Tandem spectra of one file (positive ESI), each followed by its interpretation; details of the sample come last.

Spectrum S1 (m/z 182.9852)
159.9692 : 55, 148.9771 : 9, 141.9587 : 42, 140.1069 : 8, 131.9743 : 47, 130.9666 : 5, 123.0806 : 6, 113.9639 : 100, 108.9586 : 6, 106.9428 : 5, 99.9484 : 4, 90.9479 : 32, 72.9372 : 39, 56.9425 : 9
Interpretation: Likely inorganic or metal-containing ion. (p = 0.80). Retention 1.0 min.

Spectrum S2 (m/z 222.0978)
204.0866 : 27 C8H14NO5+ (H2O lost), 186.0760 : 24 C8H12NO4+ (2 H2O lost), 178.1225 : 60, 168.0655 : 33 C8H10NO3+ (3 H2O lost), 163.0388 : 17, 144.0656 : 28 C6H10NO3+ (C2H6O3 lost), 138.0548 : 100 C7H8NO2+ (CH8O4 lost), 135.0441 : 15, 126.0550 : 46 C6H8NO2+ (C2H8O4 lost), 119.0493 : 57, 118.0414 : 5, 98.0602 : 6 C5H8NO+, 96.0446 : 5 C5H6NO+, 91.0544 : 14 C7H7+, 84.0445 : 13 C4H6NO+, 59.0731 : 6, 58.0653 : 53 C3H8N+
Interpretation: Tentatively N-acetylglucosamine, CC(=O)NC1C(O)OC(CO)C(O)C1O or a related isomer (C8H15NO6, [M+H]+). (p = 0.52). Retention 0.9 min.
Ranked candidates for C8H15NO6 [M+H]+: 0.19 N-acetylglucosamine, CC(=O)NC1C(O)OC(CO)C(O)C1O | 0.11 N-Acetyl-D-Mannosamine, CC(=O)NC(C=O)C(O)C(O)C(O)CO | 0.70 other

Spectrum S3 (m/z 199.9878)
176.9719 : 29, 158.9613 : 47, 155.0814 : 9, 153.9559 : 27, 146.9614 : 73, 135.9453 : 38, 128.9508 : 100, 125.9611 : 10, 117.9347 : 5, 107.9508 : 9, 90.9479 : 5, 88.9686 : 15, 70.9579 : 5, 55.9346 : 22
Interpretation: Likely inorganic or metal-containing ion. (p = 0.80). Retention 1.0 min.

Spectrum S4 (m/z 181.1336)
181.1335 : 100 C10H17N2O+ precursor, 163.0422 : 4, 157.9739 : 4, 145.0316 : 3, 139.9632 : 4, 129.9789 : 3, 124.0758 : 52 C7H10NO+ (C3H7N lost), 111.9685 : 6, 99.0445 : 3, 96.0810 : 38 C6H10N+ (C4H7NO lost), 96.0446 : 5 C5H6NO+ (C5H11N lost), 94.0654 : 4 C6H8N+ (C4H9NO lost), 88.9527 : 3, 86.0602 : 4 C4H8NO+ (C6H9N lost), 70.9418 : 2, 69.0335 : 9 C4H5O+
Interpretation: Tentative composition C10H17N2O+. (p = 0.79). Retention 1.0 min.

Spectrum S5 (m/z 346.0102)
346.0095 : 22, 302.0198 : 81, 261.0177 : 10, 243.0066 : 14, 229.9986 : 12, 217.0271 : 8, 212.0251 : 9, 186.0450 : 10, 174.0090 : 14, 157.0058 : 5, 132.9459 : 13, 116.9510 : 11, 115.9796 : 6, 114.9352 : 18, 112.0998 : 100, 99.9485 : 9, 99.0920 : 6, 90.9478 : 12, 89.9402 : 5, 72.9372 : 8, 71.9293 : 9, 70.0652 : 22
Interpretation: Reads as iron adduct ion (FeC10H14N2O8+). This scan alone may not settle the call. (p = 0.69). Retention 1.0 min.

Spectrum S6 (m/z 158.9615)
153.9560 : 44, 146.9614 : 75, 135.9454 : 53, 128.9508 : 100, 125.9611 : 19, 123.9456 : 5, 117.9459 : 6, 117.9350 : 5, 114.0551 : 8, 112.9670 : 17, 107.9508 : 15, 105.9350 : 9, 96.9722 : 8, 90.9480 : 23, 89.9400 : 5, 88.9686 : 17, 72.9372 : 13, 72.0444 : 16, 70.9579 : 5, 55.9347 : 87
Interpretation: Likely inorganic or metal-containing ion. (p = 0.80). Retention 1.0 min.

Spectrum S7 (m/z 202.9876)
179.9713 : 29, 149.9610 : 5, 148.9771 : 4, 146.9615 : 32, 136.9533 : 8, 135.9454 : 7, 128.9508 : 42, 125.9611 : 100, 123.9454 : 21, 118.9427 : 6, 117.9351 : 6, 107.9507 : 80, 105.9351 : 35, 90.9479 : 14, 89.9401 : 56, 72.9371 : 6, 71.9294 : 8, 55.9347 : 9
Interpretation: Likely inorganic or metal-containing ion. (p = 0.80). Retention 0.9 min.

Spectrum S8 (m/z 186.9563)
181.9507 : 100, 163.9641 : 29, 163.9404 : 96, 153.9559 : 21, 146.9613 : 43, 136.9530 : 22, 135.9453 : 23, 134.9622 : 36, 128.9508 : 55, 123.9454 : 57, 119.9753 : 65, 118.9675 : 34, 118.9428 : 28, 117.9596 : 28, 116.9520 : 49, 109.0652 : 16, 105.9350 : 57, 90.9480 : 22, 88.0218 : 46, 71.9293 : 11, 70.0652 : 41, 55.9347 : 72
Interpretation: Likely inorganic or metal-containing ion. (p = 0.80). Retention 1.0 min.

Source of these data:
Organism listed for the study: Cyanobacteria
Mass spectrometer: Q Exactive
Preparation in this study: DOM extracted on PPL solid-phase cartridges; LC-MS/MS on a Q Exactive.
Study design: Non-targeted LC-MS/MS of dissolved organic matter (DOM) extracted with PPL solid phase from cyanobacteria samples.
Material: dissolved organic matter PPL extract
Extract: PPL solid phase extraction
Dataset: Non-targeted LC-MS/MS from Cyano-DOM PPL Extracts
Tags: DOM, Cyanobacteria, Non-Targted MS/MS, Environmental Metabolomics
